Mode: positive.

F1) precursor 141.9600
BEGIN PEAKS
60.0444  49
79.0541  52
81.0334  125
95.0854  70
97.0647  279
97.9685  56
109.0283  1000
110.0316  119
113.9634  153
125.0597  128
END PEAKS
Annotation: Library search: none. Formula: undetermined. Observed at 128 s.

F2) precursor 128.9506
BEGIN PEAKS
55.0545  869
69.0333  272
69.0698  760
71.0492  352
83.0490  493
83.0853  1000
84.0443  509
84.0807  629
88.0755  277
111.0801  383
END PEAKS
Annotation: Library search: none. Formula: undetermined. Observed at 128 s.

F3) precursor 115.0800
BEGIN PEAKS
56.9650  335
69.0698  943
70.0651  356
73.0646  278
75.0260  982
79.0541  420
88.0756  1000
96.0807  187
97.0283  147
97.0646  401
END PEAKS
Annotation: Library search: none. Formula: undetermined. Observed at 129 s.

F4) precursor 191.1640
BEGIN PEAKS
57.0701  166 [C4H9+]
59.0493  1000 [C3H7O+]
101.0595  46 [C5H9O2+]
105.9627  205
113.9405  34
131.9297  260
144.1020  79
149.9520  96
154.9667  42
174.0550  42
END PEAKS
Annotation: Ion C10H23O3+, likely [M+H]+ of C10H22O3; structure open. Class: Organooxygen compounds. (p = 0.81). Observed at 129 s.
Ranked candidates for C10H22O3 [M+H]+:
1-(1-butoxypropan-2-yloxy)propan-2-ol, CCCCOCC(C)OCC(C)O, p=18%
2-(2-butoxypropoxy)propan-1-ol, CCCCOC(C)COC(C)CO, p=5%
none of these, p=77%

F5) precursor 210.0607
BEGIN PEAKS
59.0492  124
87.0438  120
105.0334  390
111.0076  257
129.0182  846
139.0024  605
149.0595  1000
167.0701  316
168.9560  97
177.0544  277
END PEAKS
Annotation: Composition C6H12NO7+; not identified further. Much of the strong signal is not assigned to this ion. Observed at 130 s.

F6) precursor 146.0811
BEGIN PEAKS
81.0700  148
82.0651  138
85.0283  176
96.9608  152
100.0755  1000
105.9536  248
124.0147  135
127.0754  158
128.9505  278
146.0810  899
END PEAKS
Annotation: Ion C6H12NO3+, likely [M+H]+ of C6H11NO3; structure open. Observed at 130 s.

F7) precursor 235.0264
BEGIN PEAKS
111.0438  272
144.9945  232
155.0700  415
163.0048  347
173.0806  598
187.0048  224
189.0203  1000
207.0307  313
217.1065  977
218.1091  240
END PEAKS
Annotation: Likely iron adduct ion: FeC7H15O5+. This scan alone may not settle the call. (p = 0.76). Observed at 132 s.

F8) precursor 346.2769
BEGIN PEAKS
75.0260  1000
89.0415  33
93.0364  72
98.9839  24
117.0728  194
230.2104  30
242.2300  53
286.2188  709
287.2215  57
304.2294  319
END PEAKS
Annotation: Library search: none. Candidate ion formulas, none certain: C19H40NO2S+ (80% of fragment height). Precursor loses C3H6 to 304.2294. Observed at 132 s.

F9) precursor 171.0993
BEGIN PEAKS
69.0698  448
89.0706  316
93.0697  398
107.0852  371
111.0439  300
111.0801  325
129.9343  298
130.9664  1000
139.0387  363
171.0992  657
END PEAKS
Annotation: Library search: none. Formula: undetermined. Fragments with one fitting formula: 111.0439 C6H7O2+. Observed at 133 s.

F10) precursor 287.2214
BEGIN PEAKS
62.9997  65
64.0699  50
69.0699  1000 [C5H9+]
84.0924  52
98.9841  75
107.0489  72 [C7H7O+]
111.1163  504 [C8H15+]
119.0852  411 [C9H11+]
135.0797  126 [C9H11O+]
END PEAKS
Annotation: [M+H]+ of C16H30O4; probably 2,2,4-Trimethyl-1,3-pentadienol diisobutyrate, CC(C)C(=O)OCC(C)(C)C(OC(=O)C(C)C)C(C)C or a near isomer. Class: Carboxylic acids and derivatives. (p = 0.86). Observed at 133 s.
Ranked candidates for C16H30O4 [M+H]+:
2,2,4-Trimethyl-1,3-pentadienol diisobutyrate, CC(C)C(=O)OCC(C)(C)C(OC(=O)C(C)C)C(C)C, p=47%
none of these, p=53%

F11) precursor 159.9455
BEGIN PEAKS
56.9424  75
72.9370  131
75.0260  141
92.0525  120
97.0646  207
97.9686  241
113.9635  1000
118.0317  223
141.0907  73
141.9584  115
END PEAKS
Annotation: Reads as inorganic or metal-containing ion. (p = 0.80). Observed at 134 s.

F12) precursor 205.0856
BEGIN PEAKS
55.9344  85
57.0699  86 [C4H9+]
87.0437  90 [C4H7O2+]
96.9607  152
113.9634  116
128.9503  101
135.9451  95
145.9296  343
149.0232  1000 [C8H5O3+]
163.9396  275
END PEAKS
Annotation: Tentative composition C12H13O3+. Class: Benzene and substituted derivatives. May be an in-source fragment. (p = 0.67). Observed at 135 s.

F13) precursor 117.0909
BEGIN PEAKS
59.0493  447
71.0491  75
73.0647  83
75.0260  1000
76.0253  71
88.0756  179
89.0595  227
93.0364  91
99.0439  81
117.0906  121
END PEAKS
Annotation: Composition C6H13O2+; not identified further. This scan alone may not settle the call. Much of the strong signal is not assigned to this ion. Observed at 135 s.

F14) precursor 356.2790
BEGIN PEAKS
118.0774  209 [C9H10+•]
133.1008  37
159.0803  35
159.1165  37
161.0958  1000 [C11H13O+]
175.1118  51 [C12H15O+]
176.1196  344 [C12H16O+•]
177.0907  439 [C11H13O2+]
249.1844  914
250.1875  37
END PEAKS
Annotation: [M+NH4]+ of C20H34O4; a weak lead is 1,4-bis(2-tert-butylperoxypropan-2-yl)benzene, CC(C)(C)OOC(C)(C)c1ccc(C(C)(C)OOC(C)(C)C)cc1 or something close to it. (p = 0.51). Observed at 135 s.
Ranked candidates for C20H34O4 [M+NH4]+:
1,4-bis(2-tert-butylperoxypropan-2-yl)benzene, CC(C)(C)OOC(C)(C)c1ccc(C(C)(C)OOC(C)(C)C)cc1, p=48%
none of these, p=52%

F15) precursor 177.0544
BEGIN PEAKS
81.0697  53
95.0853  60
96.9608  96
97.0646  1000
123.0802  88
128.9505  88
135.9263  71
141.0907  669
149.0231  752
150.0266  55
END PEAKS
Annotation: Tentative composition C10H9O3+. May be an in-source fragment. Observed at 136 s.

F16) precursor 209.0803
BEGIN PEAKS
59.0493  713 [C3H7O+]
84.9595  1000
121.0645  308 [C8H9O+]
129.0179  255 [C5H5O4+]
139.0020  246
145.0278  128 [C9H5O2+]
149.0596  448 [C9H9O2+]
177.0543  514 [C10H9O3+]
191.0701  289 [C11H11O3+]
209.0803  333 [C11H13O4+ (precursor)]
END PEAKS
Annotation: Composition C11H13O4+; not identified further. (p = 1.00). Observed at 136 s.
Ranked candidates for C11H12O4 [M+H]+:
Sinapaldehyde, COc1cc(C=CC=O)cc(OC)c1O, p=19%
Methyl ferulate, COC(=O)C=Cc1ccc(O)c(OC)c1, p=6%
none of these, p=75%

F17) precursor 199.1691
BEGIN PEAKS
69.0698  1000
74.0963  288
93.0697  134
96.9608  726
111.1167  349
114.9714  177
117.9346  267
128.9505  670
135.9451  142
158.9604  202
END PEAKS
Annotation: Ion C12H23O2+, likely [M+H]+ of C12H22O2; structure open. Much of the strong signal is not assigned to this ion. Observed at 137 s.

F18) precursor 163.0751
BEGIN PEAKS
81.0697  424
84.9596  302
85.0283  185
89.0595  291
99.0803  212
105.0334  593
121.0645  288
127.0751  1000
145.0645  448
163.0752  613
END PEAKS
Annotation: Composition C10H11O2+; not identified further. May be an in-source fragment. Observed at 138 s.

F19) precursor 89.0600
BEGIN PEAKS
50.9191  34
56.9649  185
61.0285  1000 [C2H5O2+]
70.0651  73
72.0442  181
72.0807  71
75.0650  39
75.9645  45
89.0594  76 [C4H9O2+ (precursor)]
END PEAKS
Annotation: [M+H]+ of C4H8O2; a weak lead is Ethyl acetate, CCOC(C)=O or something close to it. (p = 0.51). Observed at 139 s.
Ranked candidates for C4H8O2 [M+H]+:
Ethyl acetate, CCOC(C)=O, p=42%
none of these, p=58%

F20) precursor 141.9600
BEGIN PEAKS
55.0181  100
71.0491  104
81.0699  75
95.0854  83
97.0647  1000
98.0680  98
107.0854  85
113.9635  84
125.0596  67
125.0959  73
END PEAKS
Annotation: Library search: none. Formula: undetermined. Observed at 139 s.

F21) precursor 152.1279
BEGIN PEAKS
59.0493  100 [C3H7O+]
73.0647  1000 [C4H9O+]
74.0681  41
89.0596  568 [C4H9O2+]
93.0698  60
107.0853  51
111.9683  42
117.0908  199 [C6H13O2+]
125.0596  53
135.1014  403 [C6H15O3+]
END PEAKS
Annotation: [M+NH4]+ of C6H14O3; a weak lead is 2-(2-Ethoxyethoxy)ethanol, CCOCCOCCO or something close to it. Class: Organooxygen compounds. (p = 0.51). Observed at 140 s.
Ranked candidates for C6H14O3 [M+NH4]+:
2-(2-Ethoxyethoxy)ethanol, CCOCCOCCO, p=39%
none of these, p=61%

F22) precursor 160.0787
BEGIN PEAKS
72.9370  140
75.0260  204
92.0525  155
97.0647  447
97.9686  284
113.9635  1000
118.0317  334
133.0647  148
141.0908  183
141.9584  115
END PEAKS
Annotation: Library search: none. Formula: undetermined. Precursor loses C3H6 to 118.0317. Fragments with one fitting formula: 97.0647 C6H9O+. Observed at 142 s.

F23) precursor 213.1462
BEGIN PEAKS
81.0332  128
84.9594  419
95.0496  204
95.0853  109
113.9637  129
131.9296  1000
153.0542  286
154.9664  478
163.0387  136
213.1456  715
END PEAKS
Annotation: Composition C10H22NaO3+; not identified further. Another ion of the same compound would help confirm this. Much of the strong signal is not assigned to this ion. Observed at 142 s.

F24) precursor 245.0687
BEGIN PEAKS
86.0962  743 [C5H12N+]
95.0852  80 [C7H11+]
96.9612  92
113.9637  105
128.9504  111
129.9595  118
167.0704  360 [C9H11O3+]
181.0528  170 [C9H10ClN2+]
199.0637  1000 [C9H12ClN2O+]
227.0596  174
END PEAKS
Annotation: Tentative composition C10H14ClN2O3+. (p = 0.63). Observed at 142 s.

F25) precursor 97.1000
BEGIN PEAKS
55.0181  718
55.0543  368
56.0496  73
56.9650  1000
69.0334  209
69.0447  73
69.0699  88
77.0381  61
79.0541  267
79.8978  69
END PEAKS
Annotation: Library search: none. Formula: undetermined. Fragments with one fitting formula: 69.0699 C5H9+, 55.0543 C4H7+. Observed at 142 s.

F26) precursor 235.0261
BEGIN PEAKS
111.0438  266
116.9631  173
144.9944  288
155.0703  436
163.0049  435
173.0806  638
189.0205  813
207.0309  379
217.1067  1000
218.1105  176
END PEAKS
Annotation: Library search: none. Formula: undetermined. Precursor loses CO to 207.0309, CH2O2 to 189.0205, SO3 to 155.0703. Fragments with one fitting formula: 155.0703 C8H11O3+, 111.0438 C6H7O2+. Observed at 142 s.

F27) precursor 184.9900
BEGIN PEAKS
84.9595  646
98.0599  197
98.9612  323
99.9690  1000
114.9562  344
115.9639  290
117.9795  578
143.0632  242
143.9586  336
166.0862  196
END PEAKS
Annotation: Reads as inorganic or metal-containing ion. (p = 0.80). Observed at 142 s.

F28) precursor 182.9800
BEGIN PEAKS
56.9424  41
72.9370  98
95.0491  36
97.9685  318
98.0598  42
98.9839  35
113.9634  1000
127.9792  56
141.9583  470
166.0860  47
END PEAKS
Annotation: Reads as inorganic or metal-containing ion. (p = 0.80). Observed at 143 s.

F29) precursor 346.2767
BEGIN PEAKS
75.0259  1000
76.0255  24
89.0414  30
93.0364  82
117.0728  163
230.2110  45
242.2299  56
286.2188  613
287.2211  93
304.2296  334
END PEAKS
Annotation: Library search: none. Candidate ion formulas, none certain: C19H40NO2S+ (80% of fragment height). Precursor loses C3H6 to 304.2296. Observed at 143 s.

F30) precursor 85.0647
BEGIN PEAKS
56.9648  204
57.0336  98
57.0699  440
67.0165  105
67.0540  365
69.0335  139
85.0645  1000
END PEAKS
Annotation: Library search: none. Formula: undetermined. Precursor loses H2O to 67.0540, CO to 57.0699, C2H4 to 57.0336. Fragments with one fitting formula: 69.0335 C4H5O+, 67.0540 C5H7+, 57.0699 C4H9+, 57.0336 C3H5O+. Observed at 143 s.

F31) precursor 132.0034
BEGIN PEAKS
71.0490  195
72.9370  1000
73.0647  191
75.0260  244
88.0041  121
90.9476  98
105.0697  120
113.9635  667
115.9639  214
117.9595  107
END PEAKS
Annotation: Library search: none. Formula: undetermined. Observed at 144 s.

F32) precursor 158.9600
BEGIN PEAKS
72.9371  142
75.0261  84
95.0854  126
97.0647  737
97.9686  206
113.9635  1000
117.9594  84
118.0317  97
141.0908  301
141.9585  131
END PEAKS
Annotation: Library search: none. Formula: undetermined. Observed at 144 s.

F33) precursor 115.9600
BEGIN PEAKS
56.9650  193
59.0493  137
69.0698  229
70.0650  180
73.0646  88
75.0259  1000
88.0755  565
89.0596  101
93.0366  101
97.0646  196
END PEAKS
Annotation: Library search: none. Formula: undetermined. Observed at 144 s.

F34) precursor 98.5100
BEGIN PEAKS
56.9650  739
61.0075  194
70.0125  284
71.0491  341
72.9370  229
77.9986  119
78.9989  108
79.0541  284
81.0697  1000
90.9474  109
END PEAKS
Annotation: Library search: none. Formula: undetermined. Observed at 144 s.

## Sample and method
The study covers: Bacteria, Fungi
Acquired on: Q Exactive Plus
Method: reverse phase LC-MS/MS, Q Exactive Plus
Material: wood shavings extract
Extract: 50% methanol soak
Title: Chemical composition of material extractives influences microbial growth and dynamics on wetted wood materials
Keywords: metabolomics, built environment, wood
MassIVE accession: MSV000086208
